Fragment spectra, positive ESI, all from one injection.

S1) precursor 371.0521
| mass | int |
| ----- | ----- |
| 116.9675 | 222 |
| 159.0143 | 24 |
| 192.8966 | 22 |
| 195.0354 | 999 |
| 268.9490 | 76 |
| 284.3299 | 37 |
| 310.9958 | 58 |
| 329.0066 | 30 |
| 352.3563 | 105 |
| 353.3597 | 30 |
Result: Reads as metal adduct ion. (p = 0.78). tR 37.6 min.

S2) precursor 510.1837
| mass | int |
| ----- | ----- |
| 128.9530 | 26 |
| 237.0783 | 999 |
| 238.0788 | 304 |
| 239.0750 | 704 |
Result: Ranked ion formulas (unconfirmed): C26H28N3O8+, score 0.24; C27H32N3O3S2+, score 0.15. tR 38.3 min.

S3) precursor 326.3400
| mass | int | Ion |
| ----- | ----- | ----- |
| 153.0694 | 16 |  |
| 164.9201 | 20 |  |
| 224.9781 | 14 |  |
| 229.1000 | 10 |  |
| 233.0346 | 11 |  |
| 265.9890 | 5 |  |
| 266.0027 | 5 |  |
| 266.9887 | 15 |  |
| 284.2937 | 137 | C18H38NO+ |
| 326.3403 | 999 | C21H44NO+ (precursor) |
Result: Tentative composition C21H44NO+. (p = 0.81). tR 35.5 min.
Candidates for C21H43NO [M+H]+, with the chance of each: N-propan-2-yloctadecanamide, CCCCCCCCCCCCCCCCCC(=O)NC(C)C: 11% | 16-methyl-N-propan-2-ylheptadecanamide, CC(C)CCCCCCCCCCCCCCC(=O)NC(C)C: 4% | something else: 85%

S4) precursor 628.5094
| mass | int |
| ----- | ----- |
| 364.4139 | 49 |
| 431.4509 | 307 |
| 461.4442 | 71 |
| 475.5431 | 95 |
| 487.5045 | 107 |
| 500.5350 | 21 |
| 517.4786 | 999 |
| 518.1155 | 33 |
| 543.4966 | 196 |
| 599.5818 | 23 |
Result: Reads as inorganic or metal-containing ion. A better scan would help confirm this. (p = 0.78). tR 35.2 min.

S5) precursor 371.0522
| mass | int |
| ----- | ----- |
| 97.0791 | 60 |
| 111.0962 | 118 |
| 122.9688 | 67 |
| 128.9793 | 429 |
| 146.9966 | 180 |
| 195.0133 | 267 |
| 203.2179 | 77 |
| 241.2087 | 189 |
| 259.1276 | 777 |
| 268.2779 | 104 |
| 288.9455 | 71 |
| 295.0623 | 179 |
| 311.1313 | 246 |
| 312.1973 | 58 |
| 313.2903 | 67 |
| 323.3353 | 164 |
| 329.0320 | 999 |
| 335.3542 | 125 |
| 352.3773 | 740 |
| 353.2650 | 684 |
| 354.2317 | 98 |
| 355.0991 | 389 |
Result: Reads as metal adduct ion. A better scan would help confirm this. (p = 0.76). tR 34.6 min.

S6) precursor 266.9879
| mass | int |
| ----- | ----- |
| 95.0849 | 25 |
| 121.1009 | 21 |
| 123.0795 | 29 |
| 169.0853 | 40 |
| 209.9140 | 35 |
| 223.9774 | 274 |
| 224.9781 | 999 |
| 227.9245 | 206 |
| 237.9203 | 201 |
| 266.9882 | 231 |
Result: Reads as inorganic or metal-containing ion. (p = 0.80). tR 36.2 min.

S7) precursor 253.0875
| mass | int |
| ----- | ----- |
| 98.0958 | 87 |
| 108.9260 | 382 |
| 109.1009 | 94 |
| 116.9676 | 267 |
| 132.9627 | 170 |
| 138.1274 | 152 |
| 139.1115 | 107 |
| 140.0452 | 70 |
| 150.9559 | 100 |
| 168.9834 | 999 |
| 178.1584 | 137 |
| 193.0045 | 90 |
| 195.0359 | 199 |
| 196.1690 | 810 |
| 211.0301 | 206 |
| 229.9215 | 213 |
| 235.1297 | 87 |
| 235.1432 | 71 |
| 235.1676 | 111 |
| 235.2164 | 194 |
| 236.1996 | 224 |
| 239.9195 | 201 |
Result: Small ions: 139.1115 C9H15O+, 109.1009 C8H13+. tR 35.5 min.

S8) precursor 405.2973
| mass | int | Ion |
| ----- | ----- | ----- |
| 114.9324 | 26 |  |
| 123.1157 | 36 |  |
| 128.9532 | 75 |  |
| 146.0102 | 25 |  |
| 149.0228 | 999 | C8H5O3+ |
| 149.0596 | 43 | C9H9O2+ |
| 184.9824 | 25 |  |
| 212.9413 | 28 |  |
| 234.9170 | 28 |  |
| 243.8502 | 29 |  |
| 340.0019 | 28 |  |
| 357.8440 | 24 |  |
| 361.3415 | 34 |  |
| 387.3238 | 30 |  |
| 387.3545 | 22 |  |
Result: Tentative composition C25H41O4+. Class: Benzene and substituted derivatives. A better scan would help confirm this. (p = 0.73). tR 35.2 min.

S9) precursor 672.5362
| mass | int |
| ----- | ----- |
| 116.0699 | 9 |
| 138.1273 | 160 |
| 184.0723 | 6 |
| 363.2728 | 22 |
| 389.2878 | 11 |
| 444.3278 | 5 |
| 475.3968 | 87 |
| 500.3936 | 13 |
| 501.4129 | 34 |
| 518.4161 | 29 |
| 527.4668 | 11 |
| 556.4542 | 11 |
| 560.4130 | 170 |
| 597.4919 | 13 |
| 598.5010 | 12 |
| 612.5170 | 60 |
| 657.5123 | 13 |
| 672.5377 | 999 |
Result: Losses from the precursor: C2H4O2 to 612.5170. Ranked ion formulas (unconfirmed): C38H74NO8+, score 0.87. The first would be C38H73NO8 as [M+H]+. If C38H74NO8+: fragment formulas: 612.5170 C36H70NO6+, 598.5010 C35H68NO6+, 560.4130 C30H58NO8+, 556.4542 C32H62NO6+, 527.4668 C32H63O5+, 501.4129 C29H57O6+, 500.3936 C28H54NO6+, 475.3968 C27H55O6+, 389.2878 C21H41O6+, 363.2728 C19H39O6+, 138.1273 C9H16N+, 116.0699 C5H10NO2+. tR 38.1 min.

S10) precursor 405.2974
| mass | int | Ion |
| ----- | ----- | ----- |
| 92.9150 | 33 |  |
| 109.1006 | 49 | C8H13+ |
| 123.1162 | 70 | C9H15+ |
| 128.9531 | 102 |  |
| 149.0229 | 999 | C8H5O3+ |
| 162.0322 | 31 |  |
| 164.9200 | 47 |  |
| 296.0963 | 41 |  |
| 355.3920 | 36 |  |
| 387.2565 | 92 |  |
| 387.3555 | 43 |  |
Result: Tentative composition C25H41O4+. Class: Benzene and substituted derivatives. A better scan would help confirm this. (p = 0.73). tR 36.4 min.

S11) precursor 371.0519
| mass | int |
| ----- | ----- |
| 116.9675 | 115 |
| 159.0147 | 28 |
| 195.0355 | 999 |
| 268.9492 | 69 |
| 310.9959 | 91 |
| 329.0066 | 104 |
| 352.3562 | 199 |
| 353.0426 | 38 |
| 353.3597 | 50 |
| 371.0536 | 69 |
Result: Reads as metal adduct ion. (p = 0.78). tR 36.1 min.

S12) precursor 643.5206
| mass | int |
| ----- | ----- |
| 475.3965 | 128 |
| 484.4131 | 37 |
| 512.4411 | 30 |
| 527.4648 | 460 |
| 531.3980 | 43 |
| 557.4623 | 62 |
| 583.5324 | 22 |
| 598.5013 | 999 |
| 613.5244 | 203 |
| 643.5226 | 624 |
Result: Reads as inorganic or metal-containing ion. A better scan would help confirm this. (p = 0.78). tR 36.7 min.

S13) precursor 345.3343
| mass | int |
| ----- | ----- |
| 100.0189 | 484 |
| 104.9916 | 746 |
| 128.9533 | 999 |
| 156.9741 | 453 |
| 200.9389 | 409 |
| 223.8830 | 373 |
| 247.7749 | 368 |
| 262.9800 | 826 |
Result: Tentative composition C21H45O3+. tR 36.2 min.

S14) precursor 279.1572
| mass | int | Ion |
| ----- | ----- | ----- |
| 95.0849 | 177 | C7H11+ |
| 107.0848 | 146 | C8H11+ |
| 109.1001 | 366 | C8H13+ |
| 121.1000 | 154 | C9H13+ |
| 123.0792 | 124 | C8H11O+ |
| 139.1100 | 136 |  |
| 149.0227 | 999 | C8H5O3+ |
| 170.8467 | 136 |  |
| 174.1962 | 127 |  |
| 201.0458 | 158 |  |
| 201.0895 | 125 | C13H13O2+ |
| 220.8150 | 147 |  |
| 243.2106 | 162 |  |
| 244.2092 | 144 |  |
| 254.0582 | 128 |  |
| 261.1753 | 140 |  |
| 261.2173 | 183 |  |
Result: Likely formula C16H22O4 ([M+H]+, ion C16H23O4+). Class: Benzene and substituted derivatives. A better scan would help confirm this. (p = 0.76). tR 36.8 min.
Candidates for C16H22O4 [M+H]+, with the chance of each: Dibutyl phthalate, CCCCOC(=O)c1ccccc1C(=O)OCCCC: 11% | Diisobutyl phthalate, CC(C)COC(=O)c1ccccc1C(=O)OCC(C)C: 4% | something else: 85%

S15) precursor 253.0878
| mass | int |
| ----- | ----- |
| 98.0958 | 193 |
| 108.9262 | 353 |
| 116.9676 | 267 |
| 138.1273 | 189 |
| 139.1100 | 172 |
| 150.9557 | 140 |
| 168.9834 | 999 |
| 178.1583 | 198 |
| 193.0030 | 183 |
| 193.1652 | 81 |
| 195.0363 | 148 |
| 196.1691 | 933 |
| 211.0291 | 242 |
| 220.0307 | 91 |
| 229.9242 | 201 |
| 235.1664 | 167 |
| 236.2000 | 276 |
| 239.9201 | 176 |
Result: Unknown. tR 37.6 min.

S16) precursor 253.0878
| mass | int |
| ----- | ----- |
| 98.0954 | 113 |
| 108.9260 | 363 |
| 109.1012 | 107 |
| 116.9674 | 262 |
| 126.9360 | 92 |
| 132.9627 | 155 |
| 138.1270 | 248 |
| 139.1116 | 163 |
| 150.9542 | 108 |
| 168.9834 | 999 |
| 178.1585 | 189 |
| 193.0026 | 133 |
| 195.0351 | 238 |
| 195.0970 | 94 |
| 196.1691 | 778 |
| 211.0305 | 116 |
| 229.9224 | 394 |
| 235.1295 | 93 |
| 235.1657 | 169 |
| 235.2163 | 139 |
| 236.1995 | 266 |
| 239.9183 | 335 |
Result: Small ions: 139.1116 C9H15O+, 109.1012 C8H13+. tR 36.5 min.

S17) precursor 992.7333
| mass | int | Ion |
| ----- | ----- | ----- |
| 91.0536 | 169 | C7H7+ |
| 93.0693 | 375 | C7H9+ |
| 95.0850 | 580 | C7H11+ |
| 105.0694 | 240 | C8H9+ |
| 107.0851 | 288 | C8H11+ |
| 109.1009 | 234 | C8H13+ |
| 113.0956 | 202 | C7H13O+ |
| 119.0852 | 192 | C9H11+ |
| 121.1007 | 650 | C9H13+ |
| 131.0846 | 161 | C10H11+ |
| 133.1011 | 188 | C10H13+ |
| 139.1116 | 338 | C9H15O+ |
| 147.1163 | 263 | C11H15+ |
| 149.0957 | 206 | C10H13O+ |
| 151.1115 | 169 | C10H15O+ |
| 161.1321 | 268 | C12H17+ |
| 163.1113 | 194 | C11H15O+ |
| 165.1270 | 292 | C11H17O+ |
| 259.2042 | 205 | C18H27O+ |
| 277.2151 | 999 | C18H29O2+ |
| 295.2259 | 372 | C18H31O3+ |
| 992.7440 | 173 | C57H102NO12+ (precursor) |
Result: Tentative composition C57H102NO12+. tR 36.3 min.

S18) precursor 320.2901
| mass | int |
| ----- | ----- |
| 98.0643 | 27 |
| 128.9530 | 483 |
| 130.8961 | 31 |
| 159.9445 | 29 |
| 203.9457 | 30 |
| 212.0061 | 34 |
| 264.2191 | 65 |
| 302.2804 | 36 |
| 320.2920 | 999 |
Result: Tentative composition C19H39NNaO+. Another ion of the same compound would help confirm this. tR 34.9 min.

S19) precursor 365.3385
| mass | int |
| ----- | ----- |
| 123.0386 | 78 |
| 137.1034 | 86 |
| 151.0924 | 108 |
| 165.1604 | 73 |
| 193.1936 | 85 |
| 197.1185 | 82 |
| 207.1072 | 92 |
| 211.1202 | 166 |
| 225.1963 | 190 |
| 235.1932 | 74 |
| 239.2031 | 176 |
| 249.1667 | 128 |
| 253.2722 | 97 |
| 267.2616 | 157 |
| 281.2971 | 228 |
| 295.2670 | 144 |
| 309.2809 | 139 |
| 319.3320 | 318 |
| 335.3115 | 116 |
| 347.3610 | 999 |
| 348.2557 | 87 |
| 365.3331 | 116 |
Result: The ion is C24H45O2+. A better scan would help confirm this. Some main peaks are unassigned, so the spectrum may be mixed. tR 36.1 min.

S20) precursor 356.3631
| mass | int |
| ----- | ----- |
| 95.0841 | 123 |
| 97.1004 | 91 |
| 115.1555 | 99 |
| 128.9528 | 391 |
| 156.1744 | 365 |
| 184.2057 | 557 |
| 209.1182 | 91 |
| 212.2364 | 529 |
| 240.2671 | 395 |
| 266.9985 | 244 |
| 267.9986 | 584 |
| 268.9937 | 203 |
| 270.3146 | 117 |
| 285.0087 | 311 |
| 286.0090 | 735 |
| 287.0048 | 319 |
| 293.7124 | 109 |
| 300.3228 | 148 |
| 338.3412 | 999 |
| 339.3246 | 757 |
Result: Small ions: 156.1744 C10H22N+, 97.1004 C7H13+. tR 35.4 min.

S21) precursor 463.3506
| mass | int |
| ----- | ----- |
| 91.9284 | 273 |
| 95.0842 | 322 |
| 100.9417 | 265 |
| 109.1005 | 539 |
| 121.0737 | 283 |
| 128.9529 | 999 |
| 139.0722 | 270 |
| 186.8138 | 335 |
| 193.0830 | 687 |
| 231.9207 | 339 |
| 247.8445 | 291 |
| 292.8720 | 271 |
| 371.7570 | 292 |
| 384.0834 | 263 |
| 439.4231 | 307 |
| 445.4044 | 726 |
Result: Tentative composition C27H47N2O4+. A better scan would help confirm this. tR 34.6 min.

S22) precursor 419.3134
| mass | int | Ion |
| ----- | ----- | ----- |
| 128.9533 | 143 |  |
| 149.0229 | 999 | C8H5O3+ |
| 149.9009 | 47 |  |
| 167.0342 | 69 | C8H7O4+ |
| 167.8623 | 43 |  |
| 180.0702 | 48 |  |
| 193.1091 | 50 |  |
| 255.9692 | 56 |  |
| 327.6518 | 53 |  |
| 360.8338 | 69 |  |
| 376.3319 | 51 |  |
| 381.0913 | 40 |  |
Result: Likely formula C26H42O4 ([M+H]+, ion C26H43O4+). Class: Benzene and substituted derivatives. (p = 0.81). tR 36.7 min.
Candidates for C26H42O4 [M+H]+, with the chance of each: Diisononyl phthalate, CC(C)CCCCCCOC(=O)c1ccccc1C(=O)OCCCCCCC(C)C: 13% | Octyl decyl phthalate, CCCCCCCCCCOC(=O)c1ccccc1C(=O)OCCCCCCCC: 7% | Dinonyl phthalate, CCCCCCCCCOC(=O)c1ccccc1C(=O)OCCCCCCCCC: 6% | 1-O-heptyl 2-O-(9-methyldecyl) benzene-1,2-dicarboxylate, CCCCCCCOC(=O)c1ccccc1C(=O)OCCCCCCCCC(C)C: 4% | something else: 70%

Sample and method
Sample origin: Homo sapiens
Instrument: LTQ Orbitrap Velos
Run details: material: Calu-3 2B4 cells; time: 0 hours; method: lipidomics, positive mode; treatment: MERS-CoV delta35 mutant infection
Title: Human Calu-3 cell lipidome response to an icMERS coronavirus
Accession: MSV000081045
